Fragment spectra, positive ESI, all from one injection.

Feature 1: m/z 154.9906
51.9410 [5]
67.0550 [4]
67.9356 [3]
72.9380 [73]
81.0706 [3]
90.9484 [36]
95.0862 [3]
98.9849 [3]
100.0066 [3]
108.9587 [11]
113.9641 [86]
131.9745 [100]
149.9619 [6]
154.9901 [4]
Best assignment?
Likely inorganic or metal-containing ion. Estimated probability 0.80. Elutes at 4.0 min.

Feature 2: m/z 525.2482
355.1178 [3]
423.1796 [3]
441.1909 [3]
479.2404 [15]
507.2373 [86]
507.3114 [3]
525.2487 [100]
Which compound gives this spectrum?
Ion formula probably C30H37O8+. Estimated probability 0.76. Elutes at 4.0 min.
Peak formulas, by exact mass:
525.2487 precursor
507.2373 C30H35O7+ (H2O lost)
423.1796 C25H27O6+

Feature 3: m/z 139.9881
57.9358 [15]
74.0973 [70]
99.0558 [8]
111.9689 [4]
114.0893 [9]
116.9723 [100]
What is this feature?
Likely inorganic or metal-containing ion. A better scan would help confirm this. Estimated probability 0.78. Elutes at 4.1 min.

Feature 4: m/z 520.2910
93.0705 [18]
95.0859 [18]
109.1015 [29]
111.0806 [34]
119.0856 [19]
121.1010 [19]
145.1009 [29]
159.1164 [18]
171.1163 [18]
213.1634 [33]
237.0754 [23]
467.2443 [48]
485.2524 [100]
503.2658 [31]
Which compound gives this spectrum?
Ion C28H42NO8+, likely [M+NH4]+ of C28H38O8; structure open. Estimated probability 0.79. Elutes at 4.1 min.
Peak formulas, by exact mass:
503.2658 C28H39O8+ (NH3 lost)
485.2524 C28H37O7+ (H2O + NH3 lost)
467.2443 C28H35O6+ (2 H2O + NH3 lost)
237.0754 C12H13O5+
213.1634 C16H21+
171.1163 C13H15+
159.1164 C12H15+
145.1009 C11H13+
121.1010 C9H13+
119.0856 C9H11+
111.0806 C7H11O+
109.1015 C8H13+
95.0859 C7H11+
93.0705 C7H9+

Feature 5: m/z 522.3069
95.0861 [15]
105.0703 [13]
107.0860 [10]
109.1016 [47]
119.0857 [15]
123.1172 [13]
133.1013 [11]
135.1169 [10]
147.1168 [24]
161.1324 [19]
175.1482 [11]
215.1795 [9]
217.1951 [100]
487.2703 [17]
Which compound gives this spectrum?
Ion C28H44NO8+, likely [M+NH4]+ of C28H40O8; structure open. Estimated probability 0.77. Elutes at 4.2 min.
Peak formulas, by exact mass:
487.2703 C28H39O7+ (H2O + NH3 lost)
217.1951 C16H25+
215.1795 C16H23+
175.1482 C13H19+
161.1324 C12H17+
147.1168 C11H15+
135.1169 C10H15+
133.1013 C10H13+
123.1172 C9H15+
119.0857 C9H11+
109.1016 C8H13+
107.0860 C8H11+
105.0703 C8H9+
95.0861 C7H11+

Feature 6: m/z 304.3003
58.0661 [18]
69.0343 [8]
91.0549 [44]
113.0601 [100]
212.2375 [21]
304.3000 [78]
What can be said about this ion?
Ion formula C21H38N+; adduct and structure open. Elutes at 4.2 min.

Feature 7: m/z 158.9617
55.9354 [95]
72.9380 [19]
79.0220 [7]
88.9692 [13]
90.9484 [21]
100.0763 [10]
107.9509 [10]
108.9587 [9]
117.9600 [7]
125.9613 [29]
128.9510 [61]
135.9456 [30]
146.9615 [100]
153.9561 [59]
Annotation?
Likely inorganic or metal-containing ion. Estimated probability 0.80. Elutes at 4.2 min.

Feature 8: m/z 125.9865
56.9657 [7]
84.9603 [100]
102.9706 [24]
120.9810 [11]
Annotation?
Reads as calcium adduct ion (CaC3H4NO2+). Estimated probability 0.65. Elutes at 4.3 min.

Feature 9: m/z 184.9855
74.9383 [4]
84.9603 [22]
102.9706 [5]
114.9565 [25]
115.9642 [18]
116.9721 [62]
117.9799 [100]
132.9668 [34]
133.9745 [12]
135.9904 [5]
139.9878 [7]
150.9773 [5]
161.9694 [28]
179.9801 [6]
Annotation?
Likely inorganic or metal-containing ion. Estimated probability 0.80. Elutes at 4.3 min.

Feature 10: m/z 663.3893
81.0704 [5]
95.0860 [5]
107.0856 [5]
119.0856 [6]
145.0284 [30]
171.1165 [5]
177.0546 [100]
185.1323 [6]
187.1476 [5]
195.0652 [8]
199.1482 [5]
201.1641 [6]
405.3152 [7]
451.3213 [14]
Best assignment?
Ion C40H55O8+, likely [M+H]+ of C40H54O8; structure open. Estimated probability 0.82. Elutes at 4.4 min.
Peak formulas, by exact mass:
451.3213 C30H43O3+
405.3152 C29H41O+
201.1641 C15H21+
199.1482 C15H19+
195.0652 C10H11O4+
185.1323 C14H17+
177.0546 C10H9O3+
171.1165 C13H15+
145.0284 C9H5O2+
119.0856 C9H11+
107.0856 C8H11+
95.0860 C7H11+
81.0704 C6H9+

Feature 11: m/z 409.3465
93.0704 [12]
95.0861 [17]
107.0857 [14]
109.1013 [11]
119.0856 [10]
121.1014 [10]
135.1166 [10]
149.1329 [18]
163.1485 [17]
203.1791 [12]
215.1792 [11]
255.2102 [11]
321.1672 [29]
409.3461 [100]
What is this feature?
Ion formula C29H45O+; adduct and structure open. Estimated probability 0.90. Elutes at 4.5 min.
Peak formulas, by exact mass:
409.3461 precursor
255.2102 C19H27+
215.1792 C16H23+
203.1791 C15H23+
163.1485 C12H19+
149.1329 C11H17+
135.1166 C10H15+
121.1014 C9H13+
119.0856 C9H11+
109.1013 C8H13+
107.0857 C8H11+
95.0861 C7H11+
93.0704 C7H9+

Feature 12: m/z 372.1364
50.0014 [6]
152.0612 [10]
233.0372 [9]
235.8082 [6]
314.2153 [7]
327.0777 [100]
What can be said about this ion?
Ion formula probably C20H23NO4P+. Estimated probability 0.50. Elutes at 4.5 min.
Peak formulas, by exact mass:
327.0777 C18H16O4P+ (C2H7N lost)
233.0372 C12H10O3P+

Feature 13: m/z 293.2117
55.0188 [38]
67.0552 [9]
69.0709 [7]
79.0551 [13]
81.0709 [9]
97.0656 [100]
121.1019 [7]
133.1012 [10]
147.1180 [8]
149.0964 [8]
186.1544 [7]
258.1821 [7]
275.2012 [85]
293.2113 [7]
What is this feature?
Ion C18H29O3+, likely [M+H]+ of C18H28O3; structure open. Estimated probability 0.77. Elutes at 4.6 min.
Peak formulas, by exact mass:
293.2113 precursor
275.2012 C18H27O2+ (H2O lost)
149.0964 C10H13O+
147.1180 C11H15+
133.1012 C10H13+
121.1019 C9H13+
97.0656 C6H9O+
81.0709 C6H9+
79.0551 C6H7+
69.0709 C5H9+
67.0552 C5H7+
55.0188 C3H3O+

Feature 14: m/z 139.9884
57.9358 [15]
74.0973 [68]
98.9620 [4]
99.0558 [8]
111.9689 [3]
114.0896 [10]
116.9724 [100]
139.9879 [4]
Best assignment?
Likely inorganic or metal-containing ion. A better scan would help confirm this. Estimated probability 0.78. Elutes at 4.6 min.

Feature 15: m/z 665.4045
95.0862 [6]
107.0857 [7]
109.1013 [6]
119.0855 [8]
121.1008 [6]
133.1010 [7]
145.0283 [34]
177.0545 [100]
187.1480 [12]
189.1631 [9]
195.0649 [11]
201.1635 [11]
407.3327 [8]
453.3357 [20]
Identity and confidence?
Ion C40H57O8+, likely [M+H]+ of C40H56O8; structure open. Class: Prenol lipids. Estimated probability 0.98. Elutes at 4.6 min.
Peak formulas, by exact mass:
453.3357 C30H45O3+
407.3327 C29H43O+
201.1635 C15H21+
195.0649 C10H11O4+
187.1480 C14H19+
177.0545 C10H9O3+
145.0283 C9H5O2+
133.1010 C10H13+
121.1008 C9H13+
119.0855 C9H11+
109.1013 C8H13+
107.0857 C8H11+
95.0862 C7H11+
Possible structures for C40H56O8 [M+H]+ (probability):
3-O-trans-Feruloyleuscaphic acid, COc1cc(C=CC(=O)OC2C(O)CC3(C)C(CCC4(C)C3CC=C3C5C(C(=O)O)(CCC(C)C5(C)O)CCC34C)C2(C)C)ccc1O: 0.14
COc1cc(C=CC(=O)OCC2(C)C(O)C(O)CC3(C)C2CCC2(C)C3CC=C3C4CC(C)(C)CCC4(C(=O)O)CCC32C)ccc1O (in silico): 0.03
none of these: 0.83

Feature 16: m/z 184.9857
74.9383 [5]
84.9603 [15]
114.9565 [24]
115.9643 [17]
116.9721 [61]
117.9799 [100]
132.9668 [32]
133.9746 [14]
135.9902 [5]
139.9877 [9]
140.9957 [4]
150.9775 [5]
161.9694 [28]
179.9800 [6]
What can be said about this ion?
Likely inorganic or metal-containing ion. Estimated probability 0.80. Elutes at 4.7 min.

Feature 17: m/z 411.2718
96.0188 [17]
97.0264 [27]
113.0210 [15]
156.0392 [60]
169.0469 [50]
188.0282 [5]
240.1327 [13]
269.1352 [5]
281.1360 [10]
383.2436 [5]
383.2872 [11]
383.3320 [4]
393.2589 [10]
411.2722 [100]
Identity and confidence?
Ion C21H40NaO6+, likely [M+Na]+ of C21H40O6; structure open. Estimated probability 0.85. Elutes at 4.8 min.
Peak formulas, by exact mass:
411.2722 precursor
281.1360 C13H22NaO5+
169.0469 C6H10NaO4+
113.0210 C3H6NaO3+
97.0264 C3H6NaO2+

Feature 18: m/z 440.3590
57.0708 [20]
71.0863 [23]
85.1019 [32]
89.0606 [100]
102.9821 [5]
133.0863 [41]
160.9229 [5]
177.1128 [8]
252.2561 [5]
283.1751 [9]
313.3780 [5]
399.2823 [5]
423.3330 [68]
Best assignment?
Tentatively CCCCCCCCCCOCCOCCOCCOCCOCCOCCO or a related isomer (C22H46O7, [M+NH4]+). Class: Organooxygen compounds. Estimated probability 0.62. Elutes at 4.8 min.
Peak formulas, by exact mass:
423.3330 C22H47O7+ (NH3 lost)
283.1751 C12H27O7+
177.1128 C8H17O4+
133.0863 C6H13O3+
89.0606 C4H9O2+
85.1019 C6H13+
71.0863 C5H11+
57.0708 C4H9+
Possible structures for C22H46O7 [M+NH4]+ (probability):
CCCCCCCCCCOCCOCCOCCOCCOCCOCCO: 0.62
CC(C)CCCCCCCOCCOCCOCCOCCOCCOCCO: 0.06
none of these: 0.32

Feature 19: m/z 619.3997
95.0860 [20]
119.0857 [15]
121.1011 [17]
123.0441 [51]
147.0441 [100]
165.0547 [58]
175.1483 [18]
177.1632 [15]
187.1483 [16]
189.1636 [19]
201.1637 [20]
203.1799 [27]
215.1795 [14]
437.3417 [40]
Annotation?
Tentatively 3-O-cis-Coumaroylmaslinic acid, CC1(C)CCC2(C(=O)O)CCC3(C)C(=CCC4C5(C)CC(O)C(OC(=O)C=Cc6ccc(O)cc6)C(C)(C)C5CCC43C)C2C1 or a related isomer (C39H54O6, [M+H]+). Class: Prenol lipids. Estimated probability 0.51. Elutes at 4.8 min.
Peak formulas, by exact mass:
437.3417 C30H45O2+
215.1795 C16H23+
203.1799 C15H23+
201.1637 C15H21+
189.1636 C14H21+
187.1483 C14H19+
177.1632 C13H21+
175.1483 C13H19+
165.0547 C9H9O3+
147.0441 C9H7O2+
123.0441 C7H7O2+
121.1011 C9H13+
119.0857 C9H11+
95.0860 C7H11+
Possible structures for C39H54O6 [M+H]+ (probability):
3-O-cis-Coumaroylmaslinic acid, CC1(C)CCC2(C(=O)O)CCC3(C)C(=CCC4C5(C)CC(O)C(OC(=O)C=Cc6ccc(O)cc6)C(C)(C)C5CCC43C)C2C1: 0.12
CC1CCC2(C(=O)O)CCC3(C)C(=CCC4C5(C)CC(O)C(OC(=O)C=Cc6ccc(O)cc6)C(C)(C)C5CCC43C)C2C1C: 0.07
coumaroylhederagenin, CC1(C)CCC2(C(=O)O)CCC3(C)C(=CCC4C5(C)CCC(O)C(C)(COC(=O)C=Cc6ccc(O)cc6)C5CCC43C)C2C1: 0.03
none of these: 0.78

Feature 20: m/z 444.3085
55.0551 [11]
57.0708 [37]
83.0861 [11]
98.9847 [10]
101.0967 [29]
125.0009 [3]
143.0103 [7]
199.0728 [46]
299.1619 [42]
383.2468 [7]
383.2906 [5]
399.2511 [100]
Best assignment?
Ion C20H47NO7P+, likely [M+NH4]+ of C20H43O7P; structure open. Class: Organic phosphoric acids and derivatives. Estimated probability 0.87. Elutes at 4.9 min.
Peak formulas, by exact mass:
399.2511 C18H40O7P+ (C2H7N lost)
299.1619 C12H28O6P+
199.0728 C6H16O5P+
143.0103 C2H8O5P+
101.0967 C6H13O+
98.9847 H4O4P+
83.0861 C6H11+
57.0708 C4H9+
55.0551 C4H7+

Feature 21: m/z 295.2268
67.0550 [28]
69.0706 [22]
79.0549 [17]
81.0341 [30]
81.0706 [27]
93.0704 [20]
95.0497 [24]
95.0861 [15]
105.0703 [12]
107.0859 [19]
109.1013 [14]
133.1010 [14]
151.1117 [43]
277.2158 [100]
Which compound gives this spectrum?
Tentatively the lipid FA 18:3;O (C18H30O3, [M+H]+). Estimated probability 0.56. Elutes at 4.9 min.
Peak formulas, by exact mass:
277.2158 C18H29O2+ (H2O lost)
151.1117 C10H15O+
133.1010 C10H13+
109.1013 C8H13+
107.0859 C8H11+
105.0703 C8H9+
95.0861 C7H11+
95.0497 C6H7O+
93.0704 C7H9+
81.0706 C6H9+
81.0341 C5H5O+
79.0549 C6H7+
69.0706 C5H9+
67.0550 C5H7+

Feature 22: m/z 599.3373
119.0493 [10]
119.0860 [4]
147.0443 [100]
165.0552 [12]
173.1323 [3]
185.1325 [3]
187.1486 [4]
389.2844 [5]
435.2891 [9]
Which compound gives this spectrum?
Ion formula probably C38H47O6+. Estimated probability 0.78. Elutes at 4.9 min.
Peak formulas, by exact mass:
435.2891 C29H39O3+
389.2844 C28H37O+
187.1486 C14H19+
165.0552 C9H9O3+
147.0443 C9H7O2+
119.0493 C8H7O+

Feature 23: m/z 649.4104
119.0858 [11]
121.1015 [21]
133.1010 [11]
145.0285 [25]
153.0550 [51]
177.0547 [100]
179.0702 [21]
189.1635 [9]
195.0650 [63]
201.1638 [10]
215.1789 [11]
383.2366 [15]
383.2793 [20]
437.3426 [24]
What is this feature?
Ion C40H57O7+, likely [M+H]+ of C40H56O7; structure open. Class: Prenol lipids. Estimated probability 0.79. Elutes at 4.9 min.
Peak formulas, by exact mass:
437.3426 C30H45O2+
383.2793 C22H39O5+
383.2366 C28H31O+
215.1789 C16H23+
201.1638 C15H21+
195.0650 C10H11O4+
189.1635 C14H21+
179.0702 C10H11O3+
177.0547 C10H9O3+
153.0550 C8H9O3+
145.0285 C9H5O2+
133.1010 C10H13+
121.1015 C9H13+
119.0858 C9H11+

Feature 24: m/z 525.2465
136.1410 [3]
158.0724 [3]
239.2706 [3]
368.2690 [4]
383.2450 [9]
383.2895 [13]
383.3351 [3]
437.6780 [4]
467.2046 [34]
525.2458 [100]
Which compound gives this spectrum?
Ion formula probably C28H38NaO8+. Estimated probability 0.74. Elutes at 5.0 min.
Peak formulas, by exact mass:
525.2458 precursor
467.2046 C25H32NaO7+ (C3H6O lost)
383.2450 C21H35O6+

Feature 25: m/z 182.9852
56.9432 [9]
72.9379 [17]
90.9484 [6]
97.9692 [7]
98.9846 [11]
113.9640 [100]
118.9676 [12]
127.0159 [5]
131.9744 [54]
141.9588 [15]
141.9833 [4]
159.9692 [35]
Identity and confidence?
Likely inorganic or metal-containing ion. Estimated probability 0.80. Elutes at 5.0 min.

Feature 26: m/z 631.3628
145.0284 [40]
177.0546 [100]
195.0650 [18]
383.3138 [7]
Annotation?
Ion formula probably C39H51O7+. Estimated probability 0.72. Elutes at 5.0 min.
Peak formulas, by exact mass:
195.0650 C10H11O4+
177.0546 C10H9O3+
145.0284 C9H5O2+

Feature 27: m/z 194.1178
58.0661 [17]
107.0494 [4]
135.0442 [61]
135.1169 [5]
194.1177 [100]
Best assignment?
Ion C11H16NO2+, likely [M]+ of C11H16NO2; structure open. Estimated probability 0.88. Elutes at 5.1 min.
Peak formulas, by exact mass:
194.1177 precursor
135.1169 C10H15+ (CHNO2 lost)
135.0442 C8H7O2+ (C3H9N lost)
107.0494 C7H7O+ (C4H9NO lost)
58.0661 C3H8N+
Possible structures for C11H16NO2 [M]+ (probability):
(4-carboxyphenyl)methyl-trimethylazanium, C[N+](C)(C)Cc1ccc(C(=O)O)cc1: 0.57
(3-carboxyphenyl)methyl-trimethylazanium, C[N+](C)(C)Cc1cccc(C(=O)O)c1: 0.06
none of these: 0.37

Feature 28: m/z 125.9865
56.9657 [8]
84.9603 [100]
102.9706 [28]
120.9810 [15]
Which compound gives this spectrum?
Reads as calcium adduct ion (CaC3H4NO2+). Estimated probability 0.65. Elutes at 5.1 min.

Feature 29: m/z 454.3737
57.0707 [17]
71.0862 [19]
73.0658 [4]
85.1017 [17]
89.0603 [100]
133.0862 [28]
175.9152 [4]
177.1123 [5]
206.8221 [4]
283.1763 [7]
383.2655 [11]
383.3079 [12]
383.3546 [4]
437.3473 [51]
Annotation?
Tentatively CCCCCCCCCCCOCCOCCOCCOCCOCCOCCO or a related isomer (C23H48O7, [M+NH4]+). Class: Organooxygen compounds. Estimated probability 0.65. Elutes at 5.2 min.
Peak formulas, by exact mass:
437.3473 C23H49O7+ (NH3 lost)
283.1763 C12H27O7+
177.1123 C8H17O4+
133.0862 C6H13O3+
89.0603 C4H9O2+
85.1017 C6H13+
71.0862 C5H11+
57.0707 C4H9+
Possible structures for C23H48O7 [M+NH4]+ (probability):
CCCCCCCCCCCOCCOCCOCCOCCOCCOCCO: 0.65
none of these: 0.35

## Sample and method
Sample origin: Eucalyptus camaldulensis
Instrument: Q Exactive
Material: leaves
Method: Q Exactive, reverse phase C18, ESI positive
Extract: ethyl acetate (100%)
Title: sdiv ecometabolomics toydataset
Repository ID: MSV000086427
